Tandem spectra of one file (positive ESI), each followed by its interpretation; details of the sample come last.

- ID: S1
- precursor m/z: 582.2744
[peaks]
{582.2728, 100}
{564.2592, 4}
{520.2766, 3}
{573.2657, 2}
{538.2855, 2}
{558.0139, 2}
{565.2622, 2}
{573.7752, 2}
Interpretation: Precursor loses CO2 to 538.2855. Tentative composition C30H40N5O5S+. Retention 5.4 min.

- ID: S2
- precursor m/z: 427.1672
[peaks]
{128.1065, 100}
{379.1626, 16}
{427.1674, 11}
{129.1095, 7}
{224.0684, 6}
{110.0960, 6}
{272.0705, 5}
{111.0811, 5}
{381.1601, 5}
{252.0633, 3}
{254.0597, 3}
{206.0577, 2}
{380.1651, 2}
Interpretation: Precursor loses CH4S to 379.1626. Tentatively CSC1OC(C(NC(=O)C2CCC(CO)CCN2)C(C)Cl)C(O)C(O)C1O or a related isomer (C17H31ClN2O6S, [M+H]+). (p = 0.50). Retention 2.9 min.
Possible structures for C17H31ClN2O6S [M+H]+ (probability): CSC1OC(C(NC(=O)C2CCC(CO)CCN2)C(C)Cl)C(O)C(O)C1O (0.14); CSC1OC(C(NC(=O)C2CC(CCO)CCN2)C(C)Cl)C(O)C(O)C1O (in silico) (0.04); CSC1OC(C(NC(=O)C2CC(CCCO)CN2)C(C)Cl)C(O)C(O)C1O (in silico) (0.04); none of these (0.78)

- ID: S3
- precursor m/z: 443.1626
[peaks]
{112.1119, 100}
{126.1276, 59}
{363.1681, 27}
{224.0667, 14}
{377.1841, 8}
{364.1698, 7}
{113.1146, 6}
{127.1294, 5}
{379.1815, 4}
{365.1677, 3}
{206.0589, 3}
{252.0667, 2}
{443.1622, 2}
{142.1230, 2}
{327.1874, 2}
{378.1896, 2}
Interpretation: Candidate ion formulas, none certain: C23H27N2O5S+ 0.60. If right, neutral C23H26N2O5S, [M+H]+. Under C23H27N2O5S+: main product ions: 377.1841 C23H25N2O3+, 363.1681 C22H23N2O3+, 126.1276 C8H16N+, 112.1119 C7H14N+. Retention 3.3 min.

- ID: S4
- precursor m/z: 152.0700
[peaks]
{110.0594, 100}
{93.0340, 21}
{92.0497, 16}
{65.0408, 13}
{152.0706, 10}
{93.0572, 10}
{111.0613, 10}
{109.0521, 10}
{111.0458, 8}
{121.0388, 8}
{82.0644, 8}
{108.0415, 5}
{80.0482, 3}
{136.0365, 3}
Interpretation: Precursor loses C2H2O to 110.0594, C2H4O2 to 92.0497. Likely Acetaminophen, CC(=O)Nc1ccc(O)cc1 (C8H9NO2, [M+H]+). (p = 0.89). Retention 0.7 min.
Possible structures for C8H9NO2 [M+H]+ (probability): Acetaminophen, CC(=O)Nc1ccc(O)cc1 (0.89); none of these (0.11)

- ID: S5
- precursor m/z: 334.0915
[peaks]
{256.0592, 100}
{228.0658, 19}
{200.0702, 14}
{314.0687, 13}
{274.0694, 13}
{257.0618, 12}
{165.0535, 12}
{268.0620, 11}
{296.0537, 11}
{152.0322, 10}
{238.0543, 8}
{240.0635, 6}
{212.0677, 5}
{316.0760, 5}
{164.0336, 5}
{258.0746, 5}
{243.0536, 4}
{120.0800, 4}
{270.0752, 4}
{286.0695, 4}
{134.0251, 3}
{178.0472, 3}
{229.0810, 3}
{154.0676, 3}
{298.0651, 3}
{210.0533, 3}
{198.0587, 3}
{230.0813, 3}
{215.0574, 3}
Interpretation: Precursor loses C2H4O2 to 274.0694. C16H16NO7+; most likely C16H15NO7 as [M+H]+. No structure assigned. (p = 0.80). Retention 3.3 min.

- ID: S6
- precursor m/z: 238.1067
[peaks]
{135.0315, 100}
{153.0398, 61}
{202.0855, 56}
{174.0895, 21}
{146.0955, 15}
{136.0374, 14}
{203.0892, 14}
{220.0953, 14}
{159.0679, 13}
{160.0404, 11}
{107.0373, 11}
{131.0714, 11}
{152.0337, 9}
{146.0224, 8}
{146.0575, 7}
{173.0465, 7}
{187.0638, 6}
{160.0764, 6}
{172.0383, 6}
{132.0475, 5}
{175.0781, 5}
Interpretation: Precursor loses H2O to 220.0953, 2 H2O to 202.0855, CH2O2 + H2O to 174.0895. Tentative composition C12H16NO4+. This spectrum alone may not be enough to confirm it. (p = 0.64). Retention 3.2 min.

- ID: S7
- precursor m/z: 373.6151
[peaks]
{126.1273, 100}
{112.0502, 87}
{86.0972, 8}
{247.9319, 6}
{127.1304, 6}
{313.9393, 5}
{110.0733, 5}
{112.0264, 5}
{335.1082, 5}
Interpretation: Fragments with one fitting formula: 126.1273 C8H16N+, 112.0502 C4H6N3O+. Retention 3.1 min.

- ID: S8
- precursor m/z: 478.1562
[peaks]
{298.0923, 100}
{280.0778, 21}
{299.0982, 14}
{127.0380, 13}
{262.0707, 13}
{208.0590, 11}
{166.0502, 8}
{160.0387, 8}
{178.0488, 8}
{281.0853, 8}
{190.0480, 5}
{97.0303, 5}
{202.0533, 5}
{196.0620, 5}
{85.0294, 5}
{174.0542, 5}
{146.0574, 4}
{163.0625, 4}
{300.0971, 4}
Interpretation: Precursor loses C6H12O6 to 298.0923. Retention 0.5 min.

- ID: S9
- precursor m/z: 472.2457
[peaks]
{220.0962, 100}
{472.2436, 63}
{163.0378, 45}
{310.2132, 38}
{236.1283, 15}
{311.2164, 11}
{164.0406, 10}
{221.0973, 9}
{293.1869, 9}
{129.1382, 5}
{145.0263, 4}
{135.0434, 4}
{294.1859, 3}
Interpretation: [M+H]+ of C25H33N3O6; best candidate, uncertain: O=C(C=Cc1ccc(O)c(O)c1)NCCCNCCCCNC(=O)CCc1ccc(O)c(O)c1. Class: Phenols. (p = 0.63). Retention 2.8 min.
Possible structures for C25H33N3O6 [M+H]+ (probability): O=C(C=Cc1ccc(O)c(O)c1)NCCCNCCCCNC(=O)CCc1ccc(O)c(O)c1 (0.63); none of these (0.37)

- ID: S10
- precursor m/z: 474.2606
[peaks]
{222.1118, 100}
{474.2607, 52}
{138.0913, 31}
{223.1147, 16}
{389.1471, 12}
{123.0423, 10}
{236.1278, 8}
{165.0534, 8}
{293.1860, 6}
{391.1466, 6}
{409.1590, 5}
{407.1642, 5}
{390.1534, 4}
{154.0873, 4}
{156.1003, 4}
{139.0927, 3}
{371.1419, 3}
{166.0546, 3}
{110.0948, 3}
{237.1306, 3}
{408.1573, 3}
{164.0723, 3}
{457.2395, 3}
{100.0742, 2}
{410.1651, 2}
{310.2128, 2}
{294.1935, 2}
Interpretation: Tentatively Di-dihydrocaffeoyl spermidine, O=C(CCc1ccc(O)c(O)c1)NCCCCNCCCNC(=O)CCc1ccc(O)c(O)c1 or a related isomer (C25H35N3O6, [M+H]+). This scan alone may not settle the call. (p = 0.55). Retention 2.7 min.
Possible structures for C25H35N3O6 [M+H]+ (probability): Di-dihydrocaffeoyl spermidine, O=C(CCc1ccc(O)c(O)c1)NCCCCNCCCNC(=O)CCc1ccc(O)c(O)c1 (0.44); NCCCCN(CCCNC(=O)CCc1ccc(O)c(O)c1)C(=O)CCc1ccc(O)c(O)c1 (0.03); none of these (0.53)

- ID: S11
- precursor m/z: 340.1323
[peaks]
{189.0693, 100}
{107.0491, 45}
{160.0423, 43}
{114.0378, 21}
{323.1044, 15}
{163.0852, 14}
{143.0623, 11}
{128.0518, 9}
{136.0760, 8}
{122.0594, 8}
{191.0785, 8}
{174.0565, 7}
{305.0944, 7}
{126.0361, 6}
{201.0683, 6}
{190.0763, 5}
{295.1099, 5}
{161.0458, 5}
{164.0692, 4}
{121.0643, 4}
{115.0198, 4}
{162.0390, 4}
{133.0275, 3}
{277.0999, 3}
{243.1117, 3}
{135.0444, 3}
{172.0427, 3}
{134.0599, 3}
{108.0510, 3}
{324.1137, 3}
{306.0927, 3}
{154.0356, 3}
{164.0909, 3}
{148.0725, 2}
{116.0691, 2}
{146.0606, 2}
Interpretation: Precursor loses NH3 to 323.1044. Peaks explained: 323.1044 C15H19N2O4S+, 189.0693 C7H13N2O2S+, 163.0852 C9H11N2O+, 160.0423 C6H10NO2S+, 114.0378 C5H8NS+, 107.0491 C7H7O+. [M+H]+ of C15H21N3O4S; best candidate, uncertain: CC1(C)SC(CNC(=O)C(N)c2ccc(O)cc2)NC1C(=O)O. (p = 0.62). Retention 0.8 min.
Possible structures for C15H21N3O4S [M+H]+ (probability): CC1(C)SC(CNC(=O)C(N)c2ccc(O)cc2)NC1C(=O)O (0.62); none of these (0.38)

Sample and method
Organism or sample type: Homo sapiens
Acquired on: impact
Material: feces
Clinical group: ulcerative colitis
Treatment: surgery (ileocolonic resection or colectomy)
Title: SEED Grants - IBD Fecal
MassIVE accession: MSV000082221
